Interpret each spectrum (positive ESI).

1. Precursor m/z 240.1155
{"ions": [[55.055, 0.074, "C4H7+"], [56.966, 0.062], [57.071, 0.151, "C4H9+"], [59.050, 0.510, "C3H7O+"], [60.053, 0.174], [67.002, 0.045], [67.055, 0.122, "C5H7+"], [69.070, 0.105, "C5H9+"], [71.086, 0.089, "C5H11+"], [79.055, 0.063, "C6H7+"], [81.070, 0.107, "C6H9+"], [82.074, 0.094], [83.050, 0.068, "C5H7O+"], [83.086, 0.078, "C6H11+"], [93.070, 0.086, "C7H9+"], [95.050, 0.116, "C6H7O+"], [95.086, 0.139, "C7H11+"], [97.101, 0.043, "C7H13+"], [100.048, 0.044], [105.034, 0.805, "C7H5O+"], [106.037, 1.000], [107.086, 0.062, "C8H11+"], [109.065, 0.091, "C7H9O+"], [109.101, 0.060, "C8H13+"], [127.012, 0.064], [134.105, 0.055], [137.097, 0.043, "C9H13O+"], [141.054, 0.044], [148.121, 0.047], [154.095, 0.045], [163.076, 0.312], [164.079, 0.903], [208.060, 0.057], [222.117, 0.047], [222.153, 0.100], [230.738, 0.047]]}
Assignment: Best ion formula, uncertain: C13H19ClNO+. Class: Benzene and substituted derivatives. A better scan would help confirm this. Estimated probability 0.70. RT = 5.2 min

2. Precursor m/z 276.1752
{"ions": [[55.055, 0.594, "C4H7+"], [56.965, 0.535], [57.071, 0.497, "C4H9+"], [66.948, 0.298], [66.981, 0.252], [67.055, 0.701, "C5H7+"], [69.071, 0.463, "C5H9+"], [71.086, 0.531, "C5H11+"], [79.055, 0.401, "C6H7+"], [81.070, 0.543, "C6H9+"], [91.055, 0.472, "C7H7+"], [93.070, 0.565, "C7H9+"], [95.049, 0.376], [95.086, 0.432, "C7H11+"], [105.070, 1.000, "C8H9+"], [107.086, 0.550, "C8H11+"], [109.102, 0.458, "C8H13+"], [119.085, 0.356, "C9H11+"], [121.065, 0.423], [132.090, 0.318], [133.102, 0.421, "C10H13+"], [134.049, 0.334], [135.081, 0.393], [147.118, 0.364, "C11H15+"], [148.121, 0.420], [230.154, 0.417], [238.211, 0.324], [256.109, 0.381], [258.111, 0.362], [258.155, 0.392], [258.194, 0.343]]}
Assignment: Best ion formula, uncertain: C20H22N+. A better scan would help confirm this. Estimated probability 0.87. RT = 5.2 min

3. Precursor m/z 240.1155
{"ions": [[55.055, 0.097, "C4H7+"], [56.966, 0.118], [57.071, 0.230, "C4H9+"], [59.050, 0.603, "C3H7O+"], [60.053, 0.233], [67.055, 0.128, "C5H7+"], [68.058, 0.068], [69.071, 0.146, "C5H9+"], [71.086, 0.168, "C5H11+"], [79.055, 0.125, "C6H7+"], [81.070, 0.174, "C6H9+"], [82.074, 0.065], [83.050, 0.084, "C5H7O+"], [83.086, 0.101, "C6H11+"], [91.055, 0.061, "C7H7+"], [93.070, 0.079, "C7H9+"], [95.050, 0.142, "C6H7O+"], [95.086, 0.195, "C7H11+"], [96.053, 0.076], [97.065, 0.059, "C6H9O+"], [99.044, 0.061], [105.034, 1.000, "C7H5O+"], [106.037, 0.989], [106.074, 0.092], [110.105, 0.065], [111.044, 0.064], [123.081, 0.067, "C8H11O+"], [138.064, 0.064], [141.055, 0.074], [154.095, 0.072], [163.075, 0.338], [164.079, 0.997], [208.085, 0.073], [212.998, 0.064], [222.113, 0.098], [222.156, 0.149]]}
Assignment: Best ion formula, uncertain: C13H19ClNO+. A better scan would help confirm this. Estimated probability 0.69. RT = 5.2 min

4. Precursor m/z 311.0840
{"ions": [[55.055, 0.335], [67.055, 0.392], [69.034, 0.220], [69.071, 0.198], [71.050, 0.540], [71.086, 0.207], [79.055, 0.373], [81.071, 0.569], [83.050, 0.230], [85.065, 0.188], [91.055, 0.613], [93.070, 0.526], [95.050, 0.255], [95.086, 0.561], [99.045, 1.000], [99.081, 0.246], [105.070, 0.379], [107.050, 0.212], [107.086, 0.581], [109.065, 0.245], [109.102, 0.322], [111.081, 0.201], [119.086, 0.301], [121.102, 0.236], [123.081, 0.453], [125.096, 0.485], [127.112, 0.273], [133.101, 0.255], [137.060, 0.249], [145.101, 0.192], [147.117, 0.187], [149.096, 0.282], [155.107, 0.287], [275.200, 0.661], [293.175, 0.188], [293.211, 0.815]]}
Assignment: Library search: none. Formula: undetermined. Small ions: 145.101 C11H13+, 119.086 C9H11+, 109.102 C8H13+, 107.086 C8H11+, 105.070 C8H9+, 95.086 C7H11+, 93.070 C7H9+, 91.055 C7H7+, 85.065 C5H9O+, 83.050 C5H7O+, 81.071 C6H9+, 79.055 C6H7+, 71.086 C5H11+, 71.050 C4H7O+, 69.071 C5H9+, 69.034 C4H5O+, 67.055 C5H7+, 55.055 C4H7+. RT = 5.3 min

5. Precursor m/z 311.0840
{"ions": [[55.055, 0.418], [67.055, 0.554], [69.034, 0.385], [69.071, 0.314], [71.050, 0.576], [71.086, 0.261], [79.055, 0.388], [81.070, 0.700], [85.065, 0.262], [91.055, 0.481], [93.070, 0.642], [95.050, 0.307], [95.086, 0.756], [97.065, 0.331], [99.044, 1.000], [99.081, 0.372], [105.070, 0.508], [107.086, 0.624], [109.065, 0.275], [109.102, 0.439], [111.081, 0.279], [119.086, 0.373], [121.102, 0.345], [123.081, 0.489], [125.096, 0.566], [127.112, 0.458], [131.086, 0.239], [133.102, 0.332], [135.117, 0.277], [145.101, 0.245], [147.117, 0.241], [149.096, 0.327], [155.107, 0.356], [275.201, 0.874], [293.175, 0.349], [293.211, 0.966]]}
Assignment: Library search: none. Formula: undetermined. Small ions: 145.101 C11H13+, 131.086 C10H11+, 119.086 C9H11+, 109.102 C8H13+, 107.086 C8H11+, 105.070 C8H9+, 95.086 C7H11+, 93.070 C7H9+, 91.055 C7H7+, 85.065 C5H9O+, 81.070 C6H9+, 79.055 C6H7+, 71.086 C5H11+, 71.050 C4H7O+, 69.071 C5H9+, 69.034 C4H5O+, 67.055 C5H7+, 55.055 C4H7+. RT = 5.2 min

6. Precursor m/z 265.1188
{"ions": [[55.055, 0.322, "C4H7+"], [67.055, 0.272, "C5H7+"], [69.034, 0.297, "C4H5O+"], [71.050, 0.181, "C4H7O+"], [79.055, 0.267, "C6H7+ from *c1ccccc1"], [81.070, 0.327, "C6H9+"], [83.050, 0.254, "C5H7O+"], [85.065, 0.166, "C5H9O+"], [91.055, 0.235, "C7H7+ benzyl/tropylium"], [93.070, 0.434, "C7H9+ from *Cc1ccccc1"], [95.050, 0.312, "C6H7O+"], [95.086, 0.317, "C7H11+"], [99.044, 0.401, "C5H7O2+"], [101.060, 0.203, "C5H9O2+"], [105.070, 0.315, "C8H9+"], [107.086, 0.427, "C8H11+"], [109.065, 0.302, "C7H9O+"], [117.070, 0.181, "C9H9+"], [119.050, 0.162, "C8H7O+ from *C(=O)Cc1ccccc1"], [119.086, 0.293, "C9H11+"], [121.065, 0.192, "C8H9O+ from *C(=O)Cc1ccccc1"], [121.101, 0.170], [123.081, 0.186, "C8H11O+"], [131.086, 0.182, "C10H11+"], [135.081, 1.000, "C9H11O+"], [137.096, 0.233, "C9H13O+"], [145.101, 0.215, "C11H13+"], [147.081, 0.211, "C10H11O+"], [149.096, 0.162, "C10H13O+"], [159.117, 0.181, "C12H15+"], [183.102, 0.203, "C10H15O3+"], [187.112, 0.396], [205.122, 0.339], [229.122, 0.160], [247.133, 0.671], [247.169, 0.187]]}
Assignment: [M+H]+ of C13H16N2O4, probably Phenylacetylglutamine, NC(=O)CCC(NC(=O)Cc1ccccc1)C(=O)O. Class: Carboxylic acids and derivatives. A better scan would help confirm this. Estimated probability 0.75. RT = 5.2 min.
Possible structures for C13H16N2O4 [M+H]+ (probability): Phenylacetylglutamine, NC(=O)CCC(NC(=O)Cc1ccccc1)C(=O)O 0.75 | none of these 0.25

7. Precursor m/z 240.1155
{"ions": [[55.055, 0.146, "C4H7+"], [56.085, 0.050], [56.966, 0.118], [57.034, 0.060, "C3H5O+"], [57.071, 0.213, "C4H9+"], [59.050, 0.587, "C3H7O+"], [60.053, 0.232], [67.055, 0.137, "C5H7+"], [69.071, 0.094, "C5H9+"], [71.086, 0.114, "C5H11+"], [79.055, 0.093, "C6H7+"], [81.071, 0.140, "C6H9+"], [82.074, 0.071], [83.050, 0.074, "C5H7O+"], [83.086, 0.050, "C6H11+"], [85.102, 0.062, "C6H13+"], [91.055, 0.087, "C7H7+"], [94.073, 0.062], [95.050, 0.100, "C6H7O+"], [95.086, 0.146, "C7H11+"], [96.053, 0.107], [99.044, 0.059], [105.034, 0.881, "C7H5O+"], [106.037, 1.000], [106.074, 0.074], [108.089, 0.056], [109.102, 0.124, "C8H13+"], [110.069, 0.049], [119.086, 0.070, "C9H11+"], [123.044, 0.048], [134.104, 0.117], [163.075, 0.259], [164.079, 0.939], [180.110, 0.065], [222.115, 0.055], [222.152, 0.080]]}
Assignment: Best ion formula, uncertain: C13H19ClNO+. Class: Benzene and substituted derivatives. A better scan would help confirm this. Estimated probability 0.70. RT = 5.2 min

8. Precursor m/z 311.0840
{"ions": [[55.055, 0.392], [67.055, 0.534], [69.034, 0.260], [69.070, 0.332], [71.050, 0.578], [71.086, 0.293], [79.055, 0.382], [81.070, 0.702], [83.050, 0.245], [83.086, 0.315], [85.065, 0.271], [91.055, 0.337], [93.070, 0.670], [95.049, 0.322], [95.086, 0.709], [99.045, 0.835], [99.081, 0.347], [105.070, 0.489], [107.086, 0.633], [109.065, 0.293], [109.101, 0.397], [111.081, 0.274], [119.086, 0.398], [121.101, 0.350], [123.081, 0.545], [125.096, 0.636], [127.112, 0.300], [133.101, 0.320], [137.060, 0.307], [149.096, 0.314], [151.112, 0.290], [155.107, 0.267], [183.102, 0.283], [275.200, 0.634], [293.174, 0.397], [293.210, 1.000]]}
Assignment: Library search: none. Formula: undetermined. Small ions: 119.086 C9H11+, 109.101 C8H13+, 107.086 C8H11+, 105.070 C8H9+, 95.086 C7H11+, 93.070 C7H9+, 91.055 C7H7+, 83.086 C6H11+, 81.070 C6H9+, 79.055 C6H7+, 71.086 C5H11+, 71.050 C4H7O+, 69.070 C5H9+, 69.034 C4H5O+, 67.055 C5H7+, 55.055 C4H7+. RT = 5.2 min

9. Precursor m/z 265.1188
{"ions": [[55.055, 0.414, "C4H7+"], [67.055, 0.367, "C5H7+"], [69.034, 0.355, "C4H5O+"], [71.050, 0.315, "C4H7O+"], [79.055, 0.400, "C6H7+ from *c1ccccc1"], [81.070, 0.511, "C6H9+"], [83.050, 0.303, "C5H7O+"], [85.065, 0.259, "C5H9O+"], [91.055, 0.369, "C7H7+ benzyl/tropylium"], [93.070, 0.532, "C7H9+ from *Cc1ccccc1"], [95.050, 0.429, "C6H7O+"], [95.086, 0.449, "C7H11+"], [99.044, 0.588, "C5H7O2+"], [101.060, 0.222, "C5H9O2+"], [105.070, 0.446, "C8H9+"], [107.086, 0.498, "C8H11+"], [109.065, 0.384, "C7H9O+"], [117.070, 0.244, "C9H9+"], [119.086, 0.360, "C9H11+"], [121.065, 0.316, "C8H9O+ from *C(=O)Cc1ccccc1"], [121.101, 0.293], [123.081, 0.278, "C8H11O+"], [135.081, 1.000, "C9H11O+"], [137.096, 0.307, "C9H13O+"], [145.101, 0.280, "C11H13+"], [147.080, 0.232, "C10H11O+"], [159.117, 0.209, "C12H15+"], [161.096, 0.228, "C11H13O+"], [173.060, 0.211, "C11H9O2+"], [183.101, 0.217, "C10H15O3+"], [187.112, 0.359], [205.122, 0.401], [207.101, 0.218, "C12H15O3+"], [229.122, 0.234], [247.133, 0.799], [247.169, 0.265]]}
Assignment: [M+H]+ of C13H16N2O4, probably Phenylacetylglutamine, NC(=O)CCC(NC(=O)Cc1ccccc1)C(=O)O. Class: Carboxylic acids and derivatives. A better scan would help confirm this. Estimated probability 0.75. RT = 5.2 min.
Possible structures for C13H16N2O4 [M+H]+ (probability): Phenylacetylglutamine, NC(=O)CCC(NC(=O)Cc1ccccc1)C(=O)O 0.75 | none of these 0.25

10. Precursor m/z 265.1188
{"ions": [[55.055, 0.234, "C4H7+"], [67.055, 0.152, "C5H7+"], [69.034, 0.211, "C4H5O+"], [79.055, 0.191, "C6H7+"], [81.070, 0.194, "C6H9+"], [83.050, 0.174, "C5H7O+"], [85.065, 0.161, "C5H9O+"], [91.055, 0.207, "C7H7+"], [93.070, 0.312, "C7H9+"], [95.050, 0.250, "C6H7O+"], [95.086, 0.230, "C7H11+"], [97.065, 0.126, "C6H9O+"], [99.044, 0.297, "C5H7O2+"], [101.060, 0.228, "C5H9O2+"], [105.070, 0.230, "C8H9+"], [107.086, 0.284, "C8H11+"], [109.065, 0.242, "C7H9O+"], [117.070, 0.155, "C9H9+"], [119.086, 0.194, "C9H11+"], [121.065, 0.170, "C8H9O+"], [123.081, 0.174, "C8H11O+"], [129.055, 0.135, "C6H9O3+"], [131.086, 0.133, "C10H11+"], [135.081, 1.000, "C9H11O+"], [137.096, 0.170, "C9H13O+"], [145.101, 0.161, "C11H13+"], [147.080, 0.193, "C10H11O+"], [149.096, 0.141, "C10H13O+"], [159.117, 0.148, "C12H15+"], [165.091, 0.181, "C10H13O2+"], [183.102, 0.170, "C10H15O3+"], [187.112, 0.329], [205.122, 0.255], [229.122, 0.177], [247.133, 0.657], [247.169, 0.147]]}
Assignment: Best ion formula, uncertain: C13H17N2O4+. A better scan would help confirm this. Estimated probability 0.85. RT = 5.2 min

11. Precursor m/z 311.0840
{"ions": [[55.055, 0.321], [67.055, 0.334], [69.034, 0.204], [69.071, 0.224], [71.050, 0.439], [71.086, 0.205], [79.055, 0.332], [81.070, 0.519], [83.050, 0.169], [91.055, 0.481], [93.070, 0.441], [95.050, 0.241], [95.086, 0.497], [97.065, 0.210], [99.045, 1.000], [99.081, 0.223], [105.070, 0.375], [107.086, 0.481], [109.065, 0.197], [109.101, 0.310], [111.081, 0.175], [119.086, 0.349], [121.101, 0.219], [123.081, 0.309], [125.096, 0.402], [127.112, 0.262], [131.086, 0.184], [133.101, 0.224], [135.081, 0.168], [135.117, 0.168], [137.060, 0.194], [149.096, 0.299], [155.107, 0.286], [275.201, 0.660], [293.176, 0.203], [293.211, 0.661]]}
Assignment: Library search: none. Formula: undetermined. Small ions: 131.086 C10H11+, 119.086 C9H11+, 109.101 C8H13+, 107.086 C8H11+, 105.070 C8H9+, 95.086 C7H11+, 93.070 C7H9+, 91.055 C7H7+, 81.070 C6H9+, 79.055 C6H7+, 71.086 C5H11+, 71.050 C4H7O+, 69.071 C5H9+, 69.034 C4H5O+, 67.055 C5H7+, 55.055 C4H7+. RT = 5.3 min

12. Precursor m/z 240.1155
{"ions": [[55.055, 0.101, "C4H7+"], [56.965, 0.062], [57.034, 0.088, "C3H5O+"], [57.071, 0.207, "C4H9+"], [59.050, 0.601, "C3H7O+"], [60.053, 0.178], [67.055, 0.114, "C5H7+"], [69.071, 0.093, "C5H9+"], [71.086, 0.108, "C5H11+"], [81.070, 0.154, "C6H9+"], [82.074, 0.076], [83.050, 0.056, "C5H7O+"], [83.086, 0.081, "C6H11+"], [91.055, 0.079, "C7H7+"], [93.071, 0.080, "C7H9+"], [95.050, 0.135, "C6H7O+"], [95.086, 0.198, "C7H11+"], [96.053, 0.064], [96.090, 0.061], [105.034, 0.856, "C7H5O+"], [106.037, 0.894], [106.074, 0.088], [107.086, 0.063, "C8H11+"], [109.102, 0.130, "C8H13+"], [119.086, 0.065, "C9H11+"], [124.084, 0.071], [127.012, 0.097], [141.055, 0.073], [154.062, 0.054], [154.095, 0.080], [163.076, 0.284], [164.079, 1.000], [183.176, 0.049], [186.136, 0.050], [197.060, 0.056], [222.154, 0.062]]}
Assignment: Best ion formula, uncertain: C13H19ClNO+. Class: Benzene and substituted derivatives. A better scan would help confirm this. Estimated probability 0.70. RT = 5.2 min

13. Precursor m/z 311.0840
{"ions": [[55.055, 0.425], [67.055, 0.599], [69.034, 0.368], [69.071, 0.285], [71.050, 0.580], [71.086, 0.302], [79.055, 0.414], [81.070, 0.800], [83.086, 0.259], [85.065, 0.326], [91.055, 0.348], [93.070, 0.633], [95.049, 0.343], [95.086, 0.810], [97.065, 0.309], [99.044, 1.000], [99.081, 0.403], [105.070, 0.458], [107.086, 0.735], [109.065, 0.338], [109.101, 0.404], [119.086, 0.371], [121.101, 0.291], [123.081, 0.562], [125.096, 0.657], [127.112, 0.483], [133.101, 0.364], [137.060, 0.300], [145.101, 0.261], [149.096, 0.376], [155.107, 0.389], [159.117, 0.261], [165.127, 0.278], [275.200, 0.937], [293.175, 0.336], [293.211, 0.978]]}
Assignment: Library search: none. Formula: undetermined. Small ions: 145.101 C11H13+, 119.086 C9H11+, 109.101 C8H13+, 107.086 C8H11+, 105.070 C8H9+, 95.086 C7H11+, 93.070 C7H9+, 91.055 C7H7+, 85.065 C5H9O+, 83.086 C6H11+, 81.070 C6H9+, 79.055 C6H7+, 71.086 C5H11+, 71.050 C4H7O+, 69.071 C5H9+, 69.034 C4H5O+, 67.055 C5H7+, 55.055 C4H7+. RT = 5.2 min

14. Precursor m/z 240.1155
{"ions": [[53.039, 0.051, "C4H5+"], [55.055, 0.082, "C4H7+"], [56.966, 0.085], [57.071, 0.162, "C4H9+"], [58.066, 0.053, "C3H8N+"], [59.050, 0.572, "C3H7O+"], [60.053, 0.151], [67.055, 0.098, "C5H7+"], [69.071, 0.082, "C5H9+"], [71.086, 0.148, "C5H11+"], [81.070, 0.081, "C6H9+"], [82.074, 0.089], [91.055, 0.063, "C7H7+"], [93.071, 0.074, "C7H9+"], [95.050, 0.130, "C6H7O+"], [95.086, 0.168, "C7H11+"], [96.053, 0.074], [99.044, 0.078], [105.034, 0.904, "C7H5O+"], [105.070, 0.053, "C8H9+"], [106.037, 1.000], [108.089, 0.055], [109.065, 0.072, "C7H9O+"], [109.102, 0.059, "C8H13+"], [110.105, 0.082], [111.081, 0.054, "C7H11O+"], [127.013, 0.073], [154.062, 0.050], [154.094, 0.053], [157.050, 0.052], [163.075, 0.284], [164.079, 0.946], [199.064, 0.053], [208.085, 0.072], [222.121, 0.060], [222.152, 0.148]]}
Assignment: Best ion formula, uncertain: C13H19ClNO+. A better scan would help confirm this. Estimated probability 0.70. RT = 5.3 min

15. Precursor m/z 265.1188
{"ions": [[55.055, 0.249, "C4H7+"], [67.055, 0.175, "C5H7+"], [69.034, 0.182, "C4H5O+"], [71.050, 0.135, "C4H7O+"], [79.055, 0.185, "C6H7+"], [81.070, 0.241, "C6H9+"], [83.050, 0.166, "C5H7O+"], [85.065, 0.187, "C5H9O+"], [91.055, 0.231, "C7H7+"], [93.070, 0.303, "C7H9+"], [95.050, 0.248, "C6H7O+"], [95.086, 0.237, "C7H11+"], [97.065, 0.124, "C6H9O+"], [99.045, 0.330, "C5H7O2+"], [101.060, 0.221, "C5H9O2+"], [105.070, 0.213, "C8H9+"], [107.086, 0.288, "C8H11+"], [109.065, 0.269, "C7H9O+"], [117.070, 0.161, "C9H9+"], [119.086, 0.236, "C9H11+"], [121.065, 0.189, "C8H9O+"], [121.101, 0.132], [123.081, 0.141, "C8H11O+"], [131.086, 0.123, "C10H11+"], [135.081, 1.000, "C9H11O+"], [137.096, 0.178, "C9H13O+"], [145.065, 0.113, "C10H9O+"], [145.101, 0.142, "C11H13+"], [147.080, 0.208, "C10H11O+"], [149.096, 0.160, "C10H13O+"], [165.091, 0.167, "C10H13O2+"], [183.102, 0.220, "C10H15O3+"], [187.112, 0.340], [205.122, 0.355], [229.122, 0.184], [247.133, 0.650]]}
Assignment: Best ion formula, uncertain: C13H17N2O4+. Estimated probability 0.89. RT = 5.3 min

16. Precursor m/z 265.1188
{"ions": [[55.055, 0.317, "C4H7+"], [67.055, 0.440, "C5H7+"], [69.034, 0.232, "C4H5O+"], [71.050, 0.242, "C4H7O+"], [79.055, 0.306, "C6H7+ from *c1ccccc1"], [81.070, 0.464, "C6H9+"], [85.065, 0.300, "C5H9O+"], [91.055, 0.303, "C7H7+ benzyl/tropylium"], [93.070, 0.592, "C7H9+ from *Cc1ccccc1"], [95.050, 0.443, "C6H7O+"], [95.086, 0.498, "C7H11+"], [97.065, 0.237, "C6H9O+"], [99.044, 0.595, "C5H7O2+"], [105.070, 0.373, "C8H9+"], [107.086, 0.433, "C8H11+"], [109.065, 0.447, "C7H9O+"], [109.102, 0.246, "C8H13+"], [119.086, 0.435, "C9H11+"], [121.065, 0.283, "C8H9O+ from *C(=O)Cc1ccccc1"], [121.101, 0.312], [123.081, 0.339, "C8H11O+"], [131.086, 0.229, "C10H11+"], [135.081, 1.000, "C9H11O+"], [137.096, 0.333, "C9H13O+"], [145.065, 0.222, "C10H9O+"], [145.101, 0.262, "C11H13+"], [147.081, 0.269, "C10H11O+"], [149.096, 0.235, "C10H13O+"], [159.117, 0.235, "C12H15+"], [173.060, 0.281, "C11H9O2+"], [187.112, 0.385], [205.086, 0.295, "C12H13O3+"], [205.122, 0.335], [207.102, 0.229, "C12H15O3+"], [247.133, 0.777], [247.169, 0.226]]}
Assignment: [M+H]+ of C13H16N2O4, probably Phenylacetylglutamine, NC(=O)CCC(NC(=O)Cc1ccccc1)C(=O)O. Class: Carboxylic acids and derivatives. A better scan would help confirm this. Estimated probability 0.75. RT = 5.2 min.
Possible structures for C13H16N2O4 [M+H]+ (probability): Phenylacetylglutamine, NC(=O)CCC(NC(=O)Cc1ccccc1)C(=O)O 0.75 | none of these 0.25

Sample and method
Source given for the study: chemicals
Mass spectrometer: Q Exactive Plus
Study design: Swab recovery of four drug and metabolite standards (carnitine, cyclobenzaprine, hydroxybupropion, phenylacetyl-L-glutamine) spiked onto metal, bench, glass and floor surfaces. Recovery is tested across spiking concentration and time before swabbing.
Run details: time: 10080 min; dose: 0.1 uM; setting: Floor surface; material: phenylacetyl L-glutamine
Project: Swabbing Project Massive Documents data
